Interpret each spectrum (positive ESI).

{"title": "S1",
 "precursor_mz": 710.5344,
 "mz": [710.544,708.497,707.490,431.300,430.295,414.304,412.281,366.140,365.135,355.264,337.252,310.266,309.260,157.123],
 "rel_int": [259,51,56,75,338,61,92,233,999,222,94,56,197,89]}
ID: Tentative composition C44H72NO6+. This scan alone may not settle the call. RT = 8.9 min

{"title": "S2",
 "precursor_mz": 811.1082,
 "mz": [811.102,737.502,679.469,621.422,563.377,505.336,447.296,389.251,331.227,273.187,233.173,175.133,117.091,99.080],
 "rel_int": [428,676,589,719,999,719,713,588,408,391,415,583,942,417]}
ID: By mass alone: 117.091 C6H13O2+, 99.080 C6H11O+. No confident formula. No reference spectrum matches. RT = 8.8 min

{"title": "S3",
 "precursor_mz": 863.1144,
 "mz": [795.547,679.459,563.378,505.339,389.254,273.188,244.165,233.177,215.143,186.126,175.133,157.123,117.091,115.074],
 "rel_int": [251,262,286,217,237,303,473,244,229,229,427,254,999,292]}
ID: By mass alone: 157.123 C9H17O2+, 117.091 C6H13O2+. No confident formula. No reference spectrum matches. RT = 9.1 min

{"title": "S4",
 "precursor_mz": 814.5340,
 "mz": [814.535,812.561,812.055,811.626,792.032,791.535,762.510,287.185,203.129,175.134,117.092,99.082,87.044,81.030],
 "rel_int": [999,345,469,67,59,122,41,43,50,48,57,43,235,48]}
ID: By mass alone: 87.044 C4H7O2+. No confident formula. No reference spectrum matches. RT = 9.1 min

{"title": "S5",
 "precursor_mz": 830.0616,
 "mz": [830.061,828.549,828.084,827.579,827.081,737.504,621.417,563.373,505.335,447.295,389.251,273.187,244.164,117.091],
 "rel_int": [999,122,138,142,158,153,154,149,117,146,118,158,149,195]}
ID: By mass alone: 117.091 C6H13O2+. No confident formula. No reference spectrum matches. RT = 9.0 min

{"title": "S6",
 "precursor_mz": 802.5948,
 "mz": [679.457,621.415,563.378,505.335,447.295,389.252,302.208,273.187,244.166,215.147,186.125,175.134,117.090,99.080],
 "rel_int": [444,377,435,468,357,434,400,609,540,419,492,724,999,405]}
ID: By mass alone: 99.080 C6H11O+. No confident formula. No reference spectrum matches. RT = 8.7 min

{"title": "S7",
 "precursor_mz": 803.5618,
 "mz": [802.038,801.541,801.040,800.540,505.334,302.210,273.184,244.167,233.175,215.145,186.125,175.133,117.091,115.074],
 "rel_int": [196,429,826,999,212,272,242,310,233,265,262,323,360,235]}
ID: By mass alone: 117.091 C6H13O2+. No confident formula. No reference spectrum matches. RT = 8.8 min

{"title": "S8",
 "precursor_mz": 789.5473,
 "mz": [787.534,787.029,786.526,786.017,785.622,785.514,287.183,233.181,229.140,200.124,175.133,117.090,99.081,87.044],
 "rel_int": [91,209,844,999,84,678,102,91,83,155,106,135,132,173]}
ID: By mass alone: 99.081 C6H11O+, 87.044 C4H7O2+. No confident formula. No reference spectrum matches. RT = 8.9 min

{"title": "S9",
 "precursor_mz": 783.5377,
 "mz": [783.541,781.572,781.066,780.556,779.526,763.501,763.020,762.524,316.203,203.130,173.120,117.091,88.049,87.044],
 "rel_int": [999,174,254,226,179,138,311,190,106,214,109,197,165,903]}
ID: By mass alone: 117.091 C6H13O2+, 87.044 C4H7O2+. No confident formula. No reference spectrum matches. RT = 8.9 min

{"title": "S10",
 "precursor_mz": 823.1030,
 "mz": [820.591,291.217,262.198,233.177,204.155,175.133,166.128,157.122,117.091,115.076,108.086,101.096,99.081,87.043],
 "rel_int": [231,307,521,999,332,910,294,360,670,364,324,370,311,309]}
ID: By mass alone: 117.091 C6H13O2+, 115.076 C6H11O2+, 101.096 C6H13O+, 99.081 C6H11O+. No confident formula. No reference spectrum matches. RT = 8.9 min

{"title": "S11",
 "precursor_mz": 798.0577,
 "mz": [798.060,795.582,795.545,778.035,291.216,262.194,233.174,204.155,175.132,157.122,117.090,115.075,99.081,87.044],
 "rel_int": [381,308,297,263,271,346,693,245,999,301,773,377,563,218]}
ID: By mass alone: 157.122 C9H17O2+, 115.075 C6H11O2+, 87.044 C4H7O2+. No confident formula. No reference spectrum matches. RT = 8.8 min

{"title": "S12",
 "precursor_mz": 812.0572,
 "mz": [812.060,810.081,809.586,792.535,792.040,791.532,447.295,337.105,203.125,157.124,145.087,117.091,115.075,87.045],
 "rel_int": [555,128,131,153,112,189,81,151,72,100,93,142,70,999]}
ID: By mass alone: 145.087 C7H13O3+, 117.091 C6H13O2+. No confident formula. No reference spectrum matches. RT = 9.0 min

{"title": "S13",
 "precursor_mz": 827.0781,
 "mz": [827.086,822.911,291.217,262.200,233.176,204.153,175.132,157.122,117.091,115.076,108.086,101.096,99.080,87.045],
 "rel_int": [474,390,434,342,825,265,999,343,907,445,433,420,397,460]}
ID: By mass alone: 117.091 C6H13O2+, 115.076 C6H11O2+, 87.045 C4H7O2+. No confident formula. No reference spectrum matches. RT = 9.0 min

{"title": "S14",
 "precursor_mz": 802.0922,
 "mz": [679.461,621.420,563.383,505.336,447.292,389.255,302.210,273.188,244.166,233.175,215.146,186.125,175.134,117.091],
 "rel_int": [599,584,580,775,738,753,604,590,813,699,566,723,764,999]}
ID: By mass alone: 117.091 C6H13O2+. No confident formula. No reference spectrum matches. RT = 8.8 min

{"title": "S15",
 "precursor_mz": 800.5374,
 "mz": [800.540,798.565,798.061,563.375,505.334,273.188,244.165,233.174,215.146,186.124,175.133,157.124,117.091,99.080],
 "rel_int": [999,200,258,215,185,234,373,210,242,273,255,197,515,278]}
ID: By mass alone: 117.091 C6H13O2+, 99.080 C6H11O+. No confident formula. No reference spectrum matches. RT = 8.8 min

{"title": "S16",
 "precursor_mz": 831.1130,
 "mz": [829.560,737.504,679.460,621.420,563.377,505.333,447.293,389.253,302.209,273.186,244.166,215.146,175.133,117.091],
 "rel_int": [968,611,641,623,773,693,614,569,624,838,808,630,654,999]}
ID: By mass alone: 117.091 C6H13O2+. No confident formula. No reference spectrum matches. RT = 9.0 min

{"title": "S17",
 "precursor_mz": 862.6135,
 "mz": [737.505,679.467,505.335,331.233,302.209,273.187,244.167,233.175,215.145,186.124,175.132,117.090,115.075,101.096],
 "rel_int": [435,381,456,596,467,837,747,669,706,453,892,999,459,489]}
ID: By mass alone: 115.075 C6H11O2+, 101.096 C6H13O+. No confident formula. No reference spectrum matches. RT = 9.1 min

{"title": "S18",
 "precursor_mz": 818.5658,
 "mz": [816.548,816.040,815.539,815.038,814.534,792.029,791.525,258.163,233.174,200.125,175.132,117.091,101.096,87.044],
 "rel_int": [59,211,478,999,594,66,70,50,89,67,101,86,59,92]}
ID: By mass alone: 117.091 C6H13O2+, 101.096 C6H13O+, 87.044 C4H7O2+. No confident formula. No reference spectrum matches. RT = 9.0 min

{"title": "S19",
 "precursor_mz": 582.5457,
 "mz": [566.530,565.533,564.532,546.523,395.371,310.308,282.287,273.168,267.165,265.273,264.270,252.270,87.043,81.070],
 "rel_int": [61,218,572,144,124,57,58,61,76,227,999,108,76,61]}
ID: Ion formula C36H72NO4+; adduct and structure open. RT = 8.8 min

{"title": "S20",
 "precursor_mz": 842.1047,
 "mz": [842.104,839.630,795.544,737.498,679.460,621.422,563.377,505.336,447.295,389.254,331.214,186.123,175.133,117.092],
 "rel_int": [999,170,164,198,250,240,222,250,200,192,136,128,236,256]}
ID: No confident formula. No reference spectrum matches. RT = 8.9 min

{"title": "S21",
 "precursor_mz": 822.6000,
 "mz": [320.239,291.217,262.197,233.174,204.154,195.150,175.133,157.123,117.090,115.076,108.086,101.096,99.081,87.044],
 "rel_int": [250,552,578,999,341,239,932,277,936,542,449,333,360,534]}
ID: By mass alone: 157.123 C9H17O2+, 115.076 C6H11O2+, 101.096 C6H13O+, 99.081 C6H11O+, 87.044 C4H7O2+. No confident formula. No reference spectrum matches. RT = 9.0 min

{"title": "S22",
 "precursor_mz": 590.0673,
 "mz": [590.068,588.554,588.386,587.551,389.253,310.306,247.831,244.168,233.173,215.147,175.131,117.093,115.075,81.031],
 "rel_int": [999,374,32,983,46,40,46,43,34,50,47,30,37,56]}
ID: Reads as inorganic or metal-containing ion. This scan alone may not settle the call. Estimated probability 0.78. RT = 9.1 min

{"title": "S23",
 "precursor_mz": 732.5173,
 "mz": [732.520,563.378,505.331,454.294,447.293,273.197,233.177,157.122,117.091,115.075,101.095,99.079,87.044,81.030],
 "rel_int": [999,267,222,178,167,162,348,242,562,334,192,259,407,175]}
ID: Ion C44H71NNaO6+, likely [M+Na]+ of C44H71NO6; structure open. Another ion of the same compound would help confirm this. Estimated probability 0.73. RT = 8.8 min.
Annotated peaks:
87.044 C4H7O2+
115.075 C6H11O2+
117.091 C6H13O2+
157.122 C9H17O2+
233.177 C15H23NO+•
505.331 C33H45O4+
732.520 precursor

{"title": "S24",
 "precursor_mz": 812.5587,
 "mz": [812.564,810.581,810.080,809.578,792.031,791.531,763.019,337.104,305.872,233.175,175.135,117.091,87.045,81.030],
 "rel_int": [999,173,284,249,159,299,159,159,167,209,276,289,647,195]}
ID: By mass alone: 117.091 C6H13O2+, 87.045 C4H7O2+. No confident formula. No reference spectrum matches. RT = 9.1 min

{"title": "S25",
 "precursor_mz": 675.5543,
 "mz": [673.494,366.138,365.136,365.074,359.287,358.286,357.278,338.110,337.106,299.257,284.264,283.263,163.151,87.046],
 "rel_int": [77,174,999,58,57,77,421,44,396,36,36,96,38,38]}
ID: Ion C42H75O6+, likely [M+H]+ of C42H74O6; structure open. RT = 8.9 min

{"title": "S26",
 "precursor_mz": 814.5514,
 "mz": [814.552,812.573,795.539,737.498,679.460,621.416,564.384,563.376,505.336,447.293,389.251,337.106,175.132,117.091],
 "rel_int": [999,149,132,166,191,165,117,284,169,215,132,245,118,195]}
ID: By mass alone: 117.091 C6H13O2+. No confident formula. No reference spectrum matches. RT = 8.8 min

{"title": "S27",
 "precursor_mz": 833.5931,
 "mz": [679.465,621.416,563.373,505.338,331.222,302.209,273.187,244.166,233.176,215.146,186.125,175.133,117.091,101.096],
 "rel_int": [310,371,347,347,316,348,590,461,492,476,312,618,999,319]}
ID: By mass alone: 117.091 C6H13O2+, 101.096 C6H13O+. No confident formula. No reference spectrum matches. RT = 8.9 min

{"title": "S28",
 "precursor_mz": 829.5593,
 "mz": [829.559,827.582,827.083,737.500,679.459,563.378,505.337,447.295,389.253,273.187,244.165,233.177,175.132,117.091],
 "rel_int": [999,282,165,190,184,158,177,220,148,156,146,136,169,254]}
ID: By mass alone: 117.091 C6H13O2+. No confident formula. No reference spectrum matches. RT = 9.0 min

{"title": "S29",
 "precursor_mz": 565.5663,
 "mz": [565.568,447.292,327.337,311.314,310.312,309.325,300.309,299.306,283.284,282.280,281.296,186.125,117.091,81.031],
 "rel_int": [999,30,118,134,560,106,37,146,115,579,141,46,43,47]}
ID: [M+H]+ of C36H72N2O2; probably N-[2-(hexadecanoylamino)ethyl]octadecanamide, CCCCCCCCCCCCCCCCCC(=O)NCCNC(=O)CCCCCCCCCCCCCCC or a near isomer. Estimated probability 0.71. RT = 9.0 min.
Structure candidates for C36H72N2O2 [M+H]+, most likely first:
71% N-[2-(hexadecanoylamino)ethyl]octadecanamide, CCCCCCCCCCCCCCCCCC(=O)NCCNC(=O)CCCCCCCCCCCCCCC
29% something else
Annotated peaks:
117.091 C6H13O2+
281.296 C18H37N2+
282.280 C18H36NO+
299.306 C18H39N2O+
327.337 C20H43N2O+
565.568 precursor

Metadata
Species: Homo sapiens
Acquired on: maXis
Material: feces
Data set: Danone fermentation study
